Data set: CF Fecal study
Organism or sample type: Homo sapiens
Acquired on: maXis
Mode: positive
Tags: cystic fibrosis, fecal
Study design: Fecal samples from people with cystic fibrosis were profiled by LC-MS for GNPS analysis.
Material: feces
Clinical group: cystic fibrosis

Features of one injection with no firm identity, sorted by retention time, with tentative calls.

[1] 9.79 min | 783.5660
# 5-25%
148.0038	201.1603 [C10H21N2O2+]	306.2804	339.2659	464.2850	465.2872 [C25H42N2O4P+]	486.2636	487.2657	723.5034 [C40H72N2O7P+ (C3H8O lost)]	724.4976	783.5719 [C43H80N2O8P+ (precursor)]
# 60-100%
184.0716 [C9H12O4+•]
Annotation: Ion formula probably C43H80N2O8P+.

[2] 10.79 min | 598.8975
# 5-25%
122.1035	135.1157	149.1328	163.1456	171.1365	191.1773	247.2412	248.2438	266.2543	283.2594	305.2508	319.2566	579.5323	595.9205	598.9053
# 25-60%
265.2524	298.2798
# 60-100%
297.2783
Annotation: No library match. No formula scored well. Low-mass fragments fit 149.1328 C11H17+, 135.1157 C10H15+.

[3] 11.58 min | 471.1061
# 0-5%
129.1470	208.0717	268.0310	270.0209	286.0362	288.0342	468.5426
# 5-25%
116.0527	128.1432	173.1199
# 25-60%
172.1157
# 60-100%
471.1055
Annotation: Likely aluminium adduct ion: AlC17H25O12Na+.

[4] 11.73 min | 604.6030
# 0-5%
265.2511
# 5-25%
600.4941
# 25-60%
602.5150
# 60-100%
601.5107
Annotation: Reads as inorganic or metal-containing ion.

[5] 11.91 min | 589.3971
# 0-5%
231.0993	233.0732 [C12H13N2OS+]	247.1797 [C15H23N2O+]	309.0854	365.1455 [C17H25N4OS2+]	366.1485	422.2082	479.2696	534.3347
# 5-25%
250.0997 [C12H16N3OS+]	289.1370 [C16H21N2OS+]	290.1392	306.1625 [C16H24N3OS+]	421.2076 [C21H33N4OS2+]	477.2722 [C25H41N4OS2+]	478.2749	533.3317 [C29H49N4OS2+ (C4H8 lost)]
# 60-100%
589.3965 [C33H57N4OS2+ (precursor)]
Annotation: Tentatively CCCCCCCCSc1nc(Nc2cc(C(C)(C)C)c(O)c(C(C)(C)C)c2)nc(SCCCCCCCC)n1 (C33H56N4OS2, [M+H]+). Likely class: Thioethers.
Ranked candidates for C33H56N4OS2 [M+H]+: CCCCCCCCSc1nc(Nc2cc(C(C)(C)C)c(O)c(C(C)(C)C)c2)nc(SCCCCCCCC)n1, p=0.70; something else, p=0.30

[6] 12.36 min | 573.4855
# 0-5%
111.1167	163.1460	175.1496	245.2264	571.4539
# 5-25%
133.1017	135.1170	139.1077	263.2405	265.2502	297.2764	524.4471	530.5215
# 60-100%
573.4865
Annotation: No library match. No formula scored well. Low-mass fragments fit 135.1170 C10H15+, 133.1017 C10H13+, 111.1167 C8H15+.
